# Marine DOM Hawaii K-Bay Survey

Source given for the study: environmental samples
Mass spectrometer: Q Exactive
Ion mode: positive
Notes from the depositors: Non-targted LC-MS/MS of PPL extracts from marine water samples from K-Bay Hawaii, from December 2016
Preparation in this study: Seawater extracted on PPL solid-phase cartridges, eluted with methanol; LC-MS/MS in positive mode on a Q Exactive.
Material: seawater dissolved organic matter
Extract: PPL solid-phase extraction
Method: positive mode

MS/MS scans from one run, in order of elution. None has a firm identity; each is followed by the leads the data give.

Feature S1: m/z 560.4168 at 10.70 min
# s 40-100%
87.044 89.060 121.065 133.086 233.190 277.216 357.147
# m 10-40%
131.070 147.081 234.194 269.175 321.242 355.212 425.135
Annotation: Low-mass fragments fit 89.060 C4H9O2+, 87.044 C4H7O2+. Commonly read as 89.060 (polyethylene glycol unit), though other structures fit. No confident formula. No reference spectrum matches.

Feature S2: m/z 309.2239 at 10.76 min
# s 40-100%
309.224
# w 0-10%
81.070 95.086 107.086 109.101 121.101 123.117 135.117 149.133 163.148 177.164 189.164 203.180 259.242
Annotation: Low-mass fragments fit 163.148 C12H19+, 149.133 C11H17+, 135.117 C10H15+, 123.117 C9H15+, 121.101 C9H13+, 109.101 C8H13+, 107.086 C8H11+, 95.086 C7H11+, 81.070 C6H9+. No confident formula. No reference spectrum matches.

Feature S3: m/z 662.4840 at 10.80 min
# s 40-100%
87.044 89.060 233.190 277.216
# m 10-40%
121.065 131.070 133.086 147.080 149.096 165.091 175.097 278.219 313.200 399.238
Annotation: Low-mass fragments fit 89.060 C4H9O2+, 87.044 C4H7O2+. Commonly read as 89.060 (polyethylene glycol unit), though other structures fit. No confident formula. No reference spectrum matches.

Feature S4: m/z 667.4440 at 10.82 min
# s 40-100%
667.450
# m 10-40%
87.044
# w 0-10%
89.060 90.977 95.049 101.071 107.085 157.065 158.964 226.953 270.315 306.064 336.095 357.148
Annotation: Low-mass fragments fit 101.071 C4H9N2O+, 89.060 C4H9O2+, 87.044 C4H7O2+. Commonly read as 89.060 (polyethylene glycol unit), though other structures fit. No confident formula. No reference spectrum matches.

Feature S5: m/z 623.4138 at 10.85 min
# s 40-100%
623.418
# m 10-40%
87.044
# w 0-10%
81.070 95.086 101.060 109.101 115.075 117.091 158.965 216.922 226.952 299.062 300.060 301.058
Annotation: Low-mass fragments fit 95.086 C7H11+, 87.044 C4H7O2+, 81.070 C6H9+. No confident formula. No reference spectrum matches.

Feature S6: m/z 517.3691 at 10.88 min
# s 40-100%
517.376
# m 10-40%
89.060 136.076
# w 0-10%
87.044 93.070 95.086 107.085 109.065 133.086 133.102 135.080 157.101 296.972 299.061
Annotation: Low-mass fragments fit 133.102 C10H13+, 95.086 C7H11+, 89.060 C4H9O2+, 87.044 C4H7O2+. Commonly read as 89.060 (polyethylene glycol unit), though other structures fit. No confident formula. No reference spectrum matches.

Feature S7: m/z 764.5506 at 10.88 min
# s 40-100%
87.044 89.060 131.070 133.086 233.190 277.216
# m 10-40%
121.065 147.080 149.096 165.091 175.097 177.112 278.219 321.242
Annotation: Low-mass fragments fit 89.060 C4H9O2+, 87.044 C4H7O2+. Commonly read as 89.060 (polyethylene glycol unit), though other structures fit. No confident formula. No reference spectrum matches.

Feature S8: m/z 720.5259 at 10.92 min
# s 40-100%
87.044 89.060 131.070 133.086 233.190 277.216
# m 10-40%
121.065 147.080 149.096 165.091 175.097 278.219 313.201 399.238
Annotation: Low-mass fragments fit 89.060 C4H9O2+, 87.044 C4H7O2+. Commonly read as 89.060 (polyethylene glycol unit), though other structures fit. No confident formula. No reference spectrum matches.

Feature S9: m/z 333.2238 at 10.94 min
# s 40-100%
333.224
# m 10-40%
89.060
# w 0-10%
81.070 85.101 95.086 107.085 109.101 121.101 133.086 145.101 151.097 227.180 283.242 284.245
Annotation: Low-mass fragments fit 145.101 C11H13+, 107.085 C8H11+, 95.086 C7H11+, 89.060 C4H9O2+, 85.101 C6H13+, 81.070 C6H9+. Commonly read as 89.060 (polyethylene glycol unit), though other structures fit. No confident formula. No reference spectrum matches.

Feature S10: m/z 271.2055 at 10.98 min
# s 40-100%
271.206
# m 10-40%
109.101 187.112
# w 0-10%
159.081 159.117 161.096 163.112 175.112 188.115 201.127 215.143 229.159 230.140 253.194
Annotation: Low-mass fragments fit 159.117 C12H15+, 109.101 C8H13+. No confident formula. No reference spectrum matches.

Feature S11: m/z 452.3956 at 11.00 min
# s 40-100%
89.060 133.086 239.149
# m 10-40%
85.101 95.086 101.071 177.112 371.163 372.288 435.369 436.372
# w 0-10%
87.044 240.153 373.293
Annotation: Low-mass fragments fit 101.071 C4H9N2O+, 95.086 C7H11+, 89.060 C4H9O2+, 87.044 C4H7O2+, 85.101 C6H13+. Commonly read as 89.060 (polyethylene glycol unit), though other structures fit. No confident formula. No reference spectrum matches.

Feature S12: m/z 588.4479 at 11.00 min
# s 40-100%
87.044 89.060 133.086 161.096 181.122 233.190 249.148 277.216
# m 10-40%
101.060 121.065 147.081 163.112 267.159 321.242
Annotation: Low-mass fragments fit 89.060 C4H9O2+, 87.044 C4H7O2+. Commonly read as 89.060 (polyethylene glycol unit), though other structures fit. No confident formula. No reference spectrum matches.

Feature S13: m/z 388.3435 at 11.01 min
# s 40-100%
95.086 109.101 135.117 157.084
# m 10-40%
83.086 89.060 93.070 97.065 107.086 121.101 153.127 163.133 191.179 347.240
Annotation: Low-mass fragments fit 163.133 C8H19O3+, 135.117 C10H15+, 121.101 C9H13+, 109.101 C8H13+, 107.086 C8H11+, 95.086 C7H11+, 93.070 C7H9+, 89.060 C4H9O2+, 83.086 C6H11+. Commonly read as 89.060 (polyethylene glycol unit), though other structures fit. No confident formula. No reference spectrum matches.

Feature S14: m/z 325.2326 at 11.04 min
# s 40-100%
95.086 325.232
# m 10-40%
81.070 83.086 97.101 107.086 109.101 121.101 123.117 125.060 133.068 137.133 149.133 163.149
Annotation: Low-mass fragments fit 163.149 C12H19+, 149.133 C11H17+, 137.133 C10H17+, 123.117 C9H15+, 121.101 C9H13+, 109.101 C8H13+, 107.086 C8H11+, 97.101 C7H13+, 95.086 C7H11+, 83.086 C6H11+, 81.070 C6H9+. No confident formula. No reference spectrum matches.

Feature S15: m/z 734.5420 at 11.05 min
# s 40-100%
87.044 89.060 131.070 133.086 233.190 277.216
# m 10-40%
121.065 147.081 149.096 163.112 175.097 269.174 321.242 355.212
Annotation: Low-mass fragments fit 89.060 C4H9O2+, 87.044 C4H7O2+. Commonly read as 89.060 (polyethylene glycol unit), though other structures fit. No confident formula. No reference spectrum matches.

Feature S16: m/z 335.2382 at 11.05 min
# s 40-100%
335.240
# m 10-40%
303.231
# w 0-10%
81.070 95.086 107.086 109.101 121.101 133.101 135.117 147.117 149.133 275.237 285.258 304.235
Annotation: Low-mass fragments fit 149.133 C11H17+, 147.117 C11H15+, 135.117 C10H15+, 133.101 C10H13+, 109.101 C8H13+, 107.086 C8H11+, 95.086 C7H11+, 81.070 C6H9+. No confident formula. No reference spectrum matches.

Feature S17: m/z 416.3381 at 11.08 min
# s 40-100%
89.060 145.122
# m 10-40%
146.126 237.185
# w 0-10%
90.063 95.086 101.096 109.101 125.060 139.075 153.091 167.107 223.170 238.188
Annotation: Low-mass fragments fit 89.060 C4H9O2+. Commonly read as 89.060 (polyethylene glycol unit), though other structures fit. No confident formula. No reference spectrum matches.

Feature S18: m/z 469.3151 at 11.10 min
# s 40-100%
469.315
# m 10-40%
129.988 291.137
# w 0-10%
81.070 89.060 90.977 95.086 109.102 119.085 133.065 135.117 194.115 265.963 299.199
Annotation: Low-mass fragments fit 135.117 C10H15+, 109.102 C8H13+, 95.086 C7H11+, 89.060 C4H9O2+, 81.070 C6H9+. Commonly read as 89.060 (polyethylene glycol unit), though other structures fit. No confident formula. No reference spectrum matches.

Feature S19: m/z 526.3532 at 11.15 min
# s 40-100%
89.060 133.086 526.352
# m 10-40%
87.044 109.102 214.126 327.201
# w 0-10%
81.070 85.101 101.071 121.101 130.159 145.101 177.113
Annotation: Low-mass fragments fit 130.159 C8H20N+, 121.101 C9H13+, 109.102 C8H13+, 101.071 C4H9N2O+, 89.060 C4H9O2+, 87.044 C4H7O2+, 85.101 C6H13+, 81.070 C6H9+. Commonly read as 89.060 (polyethylene glycol unit), though other structures fit. No confident formula. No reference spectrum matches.

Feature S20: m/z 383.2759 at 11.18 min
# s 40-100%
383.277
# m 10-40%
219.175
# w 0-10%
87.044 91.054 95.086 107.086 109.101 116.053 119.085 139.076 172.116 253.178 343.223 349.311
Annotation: Low-mass fragments fit 109.101 C8H13+, 107.086 C8H11+, 95.086 C7H11+, 91.054 C7H7+, 87.044 C4H7O2+. No confident formula. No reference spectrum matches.

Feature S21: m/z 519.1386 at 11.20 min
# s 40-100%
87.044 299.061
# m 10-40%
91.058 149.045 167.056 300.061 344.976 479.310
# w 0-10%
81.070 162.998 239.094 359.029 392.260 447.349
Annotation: Likely metal adduct ion.

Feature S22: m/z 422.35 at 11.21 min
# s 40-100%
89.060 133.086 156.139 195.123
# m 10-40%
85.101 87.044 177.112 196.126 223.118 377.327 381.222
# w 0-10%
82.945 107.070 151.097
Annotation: Low-mass fragments fit 107.070 C4H11O3+, 89.060 C4H9O2+, 87.044 C4H7O2+, 85.101 C6H13+. Commonly read as 89.060 (polyethylene glycol unit), though other structures fit. No confident formula. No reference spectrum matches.

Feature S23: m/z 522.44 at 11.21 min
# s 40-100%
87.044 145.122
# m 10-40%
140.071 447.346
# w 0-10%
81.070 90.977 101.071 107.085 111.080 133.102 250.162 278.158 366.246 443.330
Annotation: Low-mass fragments fit 133.102 C10H13+, 101.071 C4H9N2O+, 87.044 C4H7O2+, 81.070 C6H9+. No confident formula. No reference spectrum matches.

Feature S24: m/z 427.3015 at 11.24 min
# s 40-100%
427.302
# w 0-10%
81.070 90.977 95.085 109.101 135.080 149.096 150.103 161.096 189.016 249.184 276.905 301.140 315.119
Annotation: Low-mass fragments fit 81.070 C6H9+. No confident formula. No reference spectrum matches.

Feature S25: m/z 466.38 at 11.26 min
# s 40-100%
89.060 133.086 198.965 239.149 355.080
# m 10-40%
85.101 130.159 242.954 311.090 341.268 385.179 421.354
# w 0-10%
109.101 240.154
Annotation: Low-mass fragments fit 130.159 C8H20N+, 109.101 C8H13+, 89.060 C4H9O2+, 85.101 C6H13+. Commonly read as 89.060 (polyethylene glycol unit), though other structures fit. No confident formula. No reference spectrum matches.

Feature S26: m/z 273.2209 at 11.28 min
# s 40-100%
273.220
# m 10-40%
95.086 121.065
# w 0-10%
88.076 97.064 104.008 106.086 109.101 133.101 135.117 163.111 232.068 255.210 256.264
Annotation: Low-mass fragments fit 109.101 C8H13+, 95.086 C7H11+. No confident formula. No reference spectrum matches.

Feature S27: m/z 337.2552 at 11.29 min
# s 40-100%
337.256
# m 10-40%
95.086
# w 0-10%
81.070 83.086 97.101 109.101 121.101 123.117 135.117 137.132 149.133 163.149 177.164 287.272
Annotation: Low-mass fragments fit 163.149 C12H19+, 149.133 C11H17+, 123.117 C9H15+, 109.101 C8H13+, 97.101 C7H13+, 95.086 C7H11+, 83.086 C6H11+, 81.070 C6H9+. No confident formula. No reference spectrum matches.

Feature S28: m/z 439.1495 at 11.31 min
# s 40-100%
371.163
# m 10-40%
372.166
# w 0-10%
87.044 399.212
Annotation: Low-mass fragments fit 87.044 C4H7O2+. No confident formula. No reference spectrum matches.

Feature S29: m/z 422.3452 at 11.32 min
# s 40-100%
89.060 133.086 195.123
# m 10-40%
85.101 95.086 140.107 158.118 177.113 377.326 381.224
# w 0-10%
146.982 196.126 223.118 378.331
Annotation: Low-mass fragments fit 95.086 C7H11+, 89.060 C4H9O2+, 85.101 C6H13+. Commonly read as 89.060 (polyethylene glycol unit), though other structures fit. No confident formula. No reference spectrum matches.
